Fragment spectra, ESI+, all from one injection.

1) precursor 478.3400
316.2844 (10000) C18H38NO3+, 478.3368 (4709) C24H48NO8+ precursor, 460.3262 (3733) C24H46NO7+ (H2O lost), 206.1027 (3291) C8H16NO5+, 317.2884 (2076), 144.0808 (1967) C10H10N+, 442.3150 (1818) C24H44NO6+ (2 H2O lost), 81.0714 (1650)
280.2684 (1621), 86.0615 (1499), 95.0870 (1415), 123.1185 (1378), 236.1528 (1316), 298.2781 (1305)
Identity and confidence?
Likely formula C24H47NO8 ([M+H]+, ion C24H48NO8+). This scan alone may not settle the call. Retention time: 4.4 min.

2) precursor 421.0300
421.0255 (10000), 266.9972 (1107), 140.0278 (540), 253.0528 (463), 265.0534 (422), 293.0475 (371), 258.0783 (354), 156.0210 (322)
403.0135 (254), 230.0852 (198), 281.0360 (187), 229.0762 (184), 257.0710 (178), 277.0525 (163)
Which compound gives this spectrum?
Unknown. Retention time: 4.5 min.

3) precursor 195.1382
178.0497 (10000), 150.0550 (7812), 81.0705 (7412) C6H9+, 93.0704 (5220) C7H9+, 177.0546 (4209), 145.0284 (3271), 95.0861 (3132) C7H11+, 195.1408 (3030)
133.1012 (3005) C10H13+ (C2H6O2 lost), 135.1169 (2893) C10H15+ (C2H4O2 lost), 149.1326 (2793) C11H17+ (CH2O2 lost), 107.0859 (2676) C8H11+ (C4H8O2 lost), 135.0459 (2426), 79.0549 (2377) C6H7+
Annotation?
Ion formula C12H19O2+; adduct and structure open. Retention time: 4.2 min.

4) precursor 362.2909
173.1174 (10000) C9H17O3+, 155.1431 (9727) C10H19O+, 81.0705 (7031) C6H9+, 227.1642 (6636), 189.1122 (4534) C9H17O4+, 123.1171 (4348) C9H15+, 109.1016 (4331) C8H13+, 277.2167 (3916) C18H29O2+ (CH11NO3 lost)
167.0728 (3630), 125.0962 (3418) C8H13O+, 195.1410 (3186), 155.1066 (3054) C9H15O2+, 266.9978 (3054), 97.1027 (2639)
What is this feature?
Tentatively the lipid FA 19:1;O3 (C19H36O5, [M+NH4]+). Retention time: 4.3 min.

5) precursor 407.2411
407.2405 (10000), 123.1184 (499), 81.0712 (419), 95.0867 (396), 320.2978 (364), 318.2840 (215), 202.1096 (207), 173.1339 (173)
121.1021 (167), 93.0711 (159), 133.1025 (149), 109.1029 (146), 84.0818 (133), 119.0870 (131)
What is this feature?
Low-mass fragments fit 121.1021 C9H13+, 84.0818 C5H10N+. Possible markers: 84.0818 (lysine or pipecolate immonium). Retention time: 4.3 min.

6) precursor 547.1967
147.0441 (10000) C9H7O2+, 383.1489 (3452) C22H23O6+, 119.0494 (1227) C8H7O+, 148.0474 (1112), 384.1520 (1000), 167.0703 (825) C9H11O3+, 231.1014 (672) C14H15O3+, 351.1230 (649) C21H19O5+
368.1252 (640), 229.0857 (592) C14H13O3+, 107.0495 (508) C7H7O+, 291.1007 (439) C19H15O3+
What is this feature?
Likely formula C31H30O9 ([M+H]+, ion C31H31O9+). Retention time: 4.4 min.

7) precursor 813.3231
147.0441 (10000) C9H7O2+, 177.0546 (8994) C10H9O3+, 335.0911 (2377) C20H15O5+, 145.0284 (2310) C9H5O2+, 367.1176 (1764) C21H19O6+, 213.0546 (1611) C13H9O3+, 175.0391 (1279) C10H7O3+, 178.0585 (1179)
265.1545 (1009) C14H21N2O3+, 148.0474 (947), 119.0495 (704) C8H7O+, 336.0945 (577), 247.1201 (530), 192.0785 (507)
What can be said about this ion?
Best ion formula, uncertain: C44H49N2O13+. This ion alone may not settle the call. Retention time: 3.9 min.

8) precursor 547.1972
147.0441 (10000) C9H7O2+, 383.1487 (3789) C22H23O6+, 119.0493 (1211) C8H7O+, 384.1522 (1194), 148.0474 (973), 167.0703 (757) C9H11O3+, 231.1011 (753) C14H15O3+, 351.1226 (724) C21H19O5+
368.1259 (704), 107.0496 (571) C7H7O+, 229.0857 (539) C14H13O3+, 291.1014 (522) C19H15O3+, 323.1270 (422) C20H19O4+, 91.0557 (403)
What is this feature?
Likely formula C31H30O9 ([M+H]+, ion C31H31O9+). Retention time: 4.5 min.

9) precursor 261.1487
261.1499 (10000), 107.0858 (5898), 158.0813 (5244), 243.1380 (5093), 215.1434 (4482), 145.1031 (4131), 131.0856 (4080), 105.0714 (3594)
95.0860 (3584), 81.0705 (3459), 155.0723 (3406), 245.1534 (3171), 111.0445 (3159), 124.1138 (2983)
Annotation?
Ion formula C16H21O3+; adduct and structure open. Retention time: 4.1 min.

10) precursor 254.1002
172.0969 (10000) C8H14NO3+ (C2H3NaO2 lost), 87.0446 (6265) C4H7O2+, 195.1380 (1376), 186.1155 (1109), 254.1040 (1068), 173.1006 (845), 101.0603 (742) C5H9O2+, 199.0968 (726) C10H15O4+ (H2NNaO lost)
194.0788 (699) C8H13NNaO3+ (C2H4O2 lost), 109.1016 (671) C8H13+, 95.0871 (663), 181.0886 (569), 121.1027 (515), 149.1348 (503)
Annotation?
Tentatively 2-[acetyl(2-acetyloxyethyl)amino]ethyl acetate, CC(=O)OCCN(CCOC(C)=O)C(C)=O (C10H17NO5, [M+Na]+). Retention time: 4.5 min.
Structure candidates for C10H17NO5 [M+Na]+, most likely first: 2-[acetyl(2-acetyloxyethyl)amino]ethyl acetate, CC(=O)OCCN(CCOC(C)=O)C(C)=O, p=61% | something else, p=39%

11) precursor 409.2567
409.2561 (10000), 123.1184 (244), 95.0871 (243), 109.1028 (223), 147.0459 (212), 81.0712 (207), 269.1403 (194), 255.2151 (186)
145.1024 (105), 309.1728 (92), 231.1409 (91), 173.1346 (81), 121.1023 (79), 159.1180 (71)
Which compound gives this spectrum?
Low-mass fragments fit 159.1180 C12H15+. Retention time: 4.5 min.

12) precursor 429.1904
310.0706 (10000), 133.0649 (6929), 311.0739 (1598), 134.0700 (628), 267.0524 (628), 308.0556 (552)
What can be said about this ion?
Best ion formula, uncertain: C24H29O7+. Much of the strong signal is not assigned to this ion. Retention time: 4.2 min.

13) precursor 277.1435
277.1434 (10000) C16H21O4+ precursor, 172.0968 (2568), 87.0446 (1399) C4H7O2+, 81.0705 (912) C6H9+, 95.0860 (875) C7H11+, 261.1493 (608), 93.0705 (549) C7H9+, 193.0499 (512) C10H9O4+ (C6H12 lost)
187.1485 (504) C14H19+ (C2H2O4 lost), 243.1379 (487), 109.1015 (469) C8H13+, 233.1571 (444), 215.1464 (424), 121.1013 (417) C9H13+
What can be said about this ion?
Best ion formula, uncertain: C16H21O4+. This spectrum alone may not be enough to confirm it. Retention time: 4.3 min.

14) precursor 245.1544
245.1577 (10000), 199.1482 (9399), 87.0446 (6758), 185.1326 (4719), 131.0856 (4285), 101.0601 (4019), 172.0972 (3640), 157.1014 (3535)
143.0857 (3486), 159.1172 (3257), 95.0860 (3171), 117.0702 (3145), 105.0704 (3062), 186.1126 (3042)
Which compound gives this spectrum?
Precursor loses C2H4O2 to 185.1326. Low-mass fragments fit 159.1172 C12H15+, 157.1014 C12H13+, 143.0857 C11H11+, 131.0856 C10H11+, 117.0702 C9H9+, 105.0704 C8H9+, 101.0601 C5H9O2+, 95.0860 C7H11+, 87.0446 C4H7O2+. Retention time: 4.0 min.

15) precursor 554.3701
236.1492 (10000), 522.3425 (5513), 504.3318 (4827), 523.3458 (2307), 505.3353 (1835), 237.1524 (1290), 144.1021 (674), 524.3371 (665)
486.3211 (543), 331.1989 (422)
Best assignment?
Ranked ion formulas (unconfirmed): C30H52NO8+ (score 0.21, explains 81%). Retention time: 4.1 min.

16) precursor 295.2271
277.2208 (10000), 137.0598 (9650) C8H9O2+, 81.0705 (8392) C6H9+, 133.0650 (7827) C9H9O+, 95.0860 (6316) C7H11+, 93.0705 (5058) C7H9+, 295.2310 (4715), 277.1848 (4666)
121.1016 (4316) C9H13+, 83.0861 (4251) C6H11+, 109.1016 (4150) C8H13+, 107.0859 (4147) C8H11+, 151.1119 (4034) C10H15O+, 99.0809 (3573) C6H11O+
Identity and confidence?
Ion formula C18H31O3+; adduct and structure open. Retention time: 4.4 min.

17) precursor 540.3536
236.1492 (10000) C10H22NO5+, 504.3320 (7651) C29H46NO6+ (2 H2O lost), 522.3413 (4275) C29H48NO7+ (H2O lost), 505.3350 (3083), 126.0222 (2454), 523.3458 (1855), 237.1523 (1582), 388.2526 (1146)
486.3241 (894) C29H44NO5+ (3 H2O lost), 521.3324 (750), 144.1037 (701), 331.2044 (644), 236.1276 (622) C13H18NO3+, 177.0574 (616)
What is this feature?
Best ion formula, uncertain: C29H50NO8+. Retention time: 3.9 min.

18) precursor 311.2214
295.2266 (10000), 293.2106 (8594) C18H29O3+ (H2O lost), 95.0860 (7754) C7H11+, 109.1015 (7256) C8H13+, 99.0809 (6611) C6H11O+, 277.2161 (6406), 139.1117 (5093) C9H15O+, 141.1274 (5034) C9H17O+
81.0713 (4741), 151.1117 (4729) C10H15O+, 155.1067 (4597) C9H15O2+, 107.0858 (4526) C8H11+, 93.0705 (4463) C7H9+, 275.2004 (3745) C18H27O2+ (2 H2O lost)
What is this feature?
Ion formula C18H31O4+; adduct and structure open. Retention time: 4.3 min.

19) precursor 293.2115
293.2104 (10000) C18H29O3+ precursor, 151.1138 (5225), 113.0600 (4749) C6H9O2+, 95.0496 (4280) C6H7O+, 81.0705 (3372) C6H9+, 87.0446 (2334) C4H7O2+, 275.2057 (2233), 163.1117 (2123) C11H15O+
277.2166 (2096), 95.0861 (2034) C7H11+, 107.0859 (1677) C8H11+, 223.1330 (1667) C13H19O3+ (C5H10 lost), 93.0714 (1666), 126.0221 (1655)
What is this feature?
Ion formula C18H29O3+; adduct and structure open. Retention time: 4.1 min.

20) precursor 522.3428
236.1493 (10000) C10H22NO5+, 504.3315 (6904) C29H46NO6+ (H2O lost), 505.3357 (3208), 237.1521 (1681), 486.3201 (1169) C29H44NO5+ (2 H2O lost), 522.3387 (1146) C29H48NO7+ precursor, 210.1523 (985), 195.1162 (865) C15H15+
135.0822 (781), 167.0838 (712), 354.1973 (605), 119.0871 (585), 81.0714 (572), 95.0870 (536)
Annotation?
Best ion formula, uncertain: C29H48NO7+. This ion alone may not settle the call. Retention time: 4.5 min.

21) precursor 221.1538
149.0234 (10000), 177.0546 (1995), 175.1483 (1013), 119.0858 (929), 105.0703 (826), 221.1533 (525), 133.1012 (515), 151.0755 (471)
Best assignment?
Best ion formula, uncertain: C14H21O2+. Much of the strong signal is not assigned to this ion. Retention time: 4.4 min.

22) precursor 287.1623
287.1619 (10000) C16H24NaO3+ precursor, 99.0445 (2432) C5H7O2+, 109.1016 (2274) C8H13+, 95.0870 (939), 81.0713 (781), 109.0299 (626), 83.0865 (453) C6H11+, 135.1179 (439) C10H15+
90.9780 (346), 147.1184 (318), 107.0871 (310), 159.1187 (303), 133.1028 (302), 121.1026 (301)
What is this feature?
Best ion formula, uncertain: C16H24NaO3+. This scan alone may not settle the call. Retention time: 4.4 min.

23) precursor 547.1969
147.0441 (10000) C9H7O2+, 383.1487 (3135) C22H23O6+, 351.1221 (1351) C21H19O5+, 148.0476 (1071), 119.0493 (927) C8H7O+, 384.1516 (900), 323.1271 (842) C20H19O4+, 291.1067 (818) C12H19O8+
336.0992 (800), 319.0958 (529) C20H15O4+, 337.1120 (481), 349.2441 (471), 308.1087 (456), 177.0572 (450)
What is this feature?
Likely formula C31H30O9 ([M+H]+, ion C31H31O9+). Retention time: 4.1 min.

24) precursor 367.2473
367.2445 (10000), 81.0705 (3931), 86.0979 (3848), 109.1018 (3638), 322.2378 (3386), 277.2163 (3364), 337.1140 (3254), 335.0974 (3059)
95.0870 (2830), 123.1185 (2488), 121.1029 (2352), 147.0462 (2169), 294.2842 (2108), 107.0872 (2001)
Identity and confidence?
Low-mass fragments fit 109.1018 C8H13+, 81.0705 C6H9+. Retention time: 4.6 min.

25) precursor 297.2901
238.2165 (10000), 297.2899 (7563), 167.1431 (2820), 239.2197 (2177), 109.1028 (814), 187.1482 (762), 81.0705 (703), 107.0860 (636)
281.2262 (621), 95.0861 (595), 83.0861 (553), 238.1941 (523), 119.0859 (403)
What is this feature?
Ranked ion formulas (unconfirmed): C18H37N2O+ (score 0.54, explains 48%). Top candidate: [M+H]+ of C18H36N2O. Under C18H37N2O+: peaks explained: 238.2165 C15H28NO+, 167.1431 C11H19O+, 119.0859 C9H11+, 107.0860 C8H11+, 95.0861 C7H11+, 83.0861 C6H11+, 81.0705 C6H9+. Precursor loses C3H9N to 238.2165. Retention time: 3.9 min.

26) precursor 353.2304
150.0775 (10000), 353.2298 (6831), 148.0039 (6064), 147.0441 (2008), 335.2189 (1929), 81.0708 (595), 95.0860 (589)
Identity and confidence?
Best ion formula, uncertain: C18H34NaO5+. This ion alone may not settle the call. Much of the strong signal is not assigned to this ion. Retention time: 4.5 min.

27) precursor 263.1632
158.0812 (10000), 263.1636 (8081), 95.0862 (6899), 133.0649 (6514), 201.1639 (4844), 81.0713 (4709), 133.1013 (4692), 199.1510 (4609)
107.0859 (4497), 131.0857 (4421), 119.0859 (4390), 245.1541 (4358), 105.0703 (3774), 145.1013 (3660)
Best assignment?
Ion formula C16H23O3+; adduct and structure open. Retention time: 4.4 min.

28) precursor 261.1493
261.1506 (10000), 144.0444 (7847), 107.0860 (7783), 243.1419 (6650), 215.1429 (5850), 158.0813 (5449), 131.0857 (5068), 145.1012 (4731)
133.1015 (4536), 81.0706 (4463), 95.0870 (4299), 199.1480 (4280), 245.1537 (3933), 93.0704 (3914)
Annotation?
Ion formula C16H21O3+; adduct and structure open. Retention time: 3.9 min.

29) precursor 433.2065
155.0702 (10000) C8H11O3+, 433.2066 (3418) C20H33O10+ precursor, 173.0809 (2108) C8H13O4+, 217.1070 (1472) C10H17O5+, 111.0444 (1285) C6H7O2+, 156.0765 (946), 389.1811 (818) C18H29O9+ (C2H4O lost), 83.0506 (764)
81.0714 (605), 129.0563 (533), 127.0768 (418)
Identity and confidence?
Best ion formula, uncertain: C20H33O10+. This ion alone may not settle the call. Retention time: 4.4 min.

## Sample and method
Organism: Zea mays
MS platform: Q-Exactive
Health: healthy
Method: Q-Exactive LC-MS/MS
Data set: 3D-Maize I
Keywords: Maize, Metabolomics, LC-MS/MS
